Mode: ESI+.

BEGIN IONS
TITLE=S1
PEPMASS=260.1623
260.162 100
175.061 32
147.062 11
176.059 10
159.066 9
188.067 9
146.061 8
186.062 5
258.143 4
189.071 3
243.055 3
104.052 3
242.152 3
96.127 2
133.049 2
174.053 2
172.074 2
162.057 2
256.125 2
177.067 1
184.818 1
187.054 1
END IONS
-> C16H22NO2+; most likely C16H21NO2 as [M+H]+. No structure assigned. tR 5.0 min.
Candidates for C16H21NO2 [M+H]+, with the chance of each: 2-heptyl-3-hydroxy-4(1H)-Quinolone, CCCCCCCc1nc2ccccc2c(O)c1O, p=0.34; not listed, p=0.66
Assigned peaks: 146.061: C9H8NO+; 162.057: C9H8NO2+ (loss of C7H14); 172.074: C11H10NO+ (loss of C5H12O); 242.152: C16H20NO+ (loss of H2O); 260.162: precursor

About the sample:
Sample origin: Pseudomonas aeruginosa
Acquired on: microTOF LC
Genotype: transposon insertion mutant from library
Strain: PA14
Extract: ethyl acetate/methanol
Dataset: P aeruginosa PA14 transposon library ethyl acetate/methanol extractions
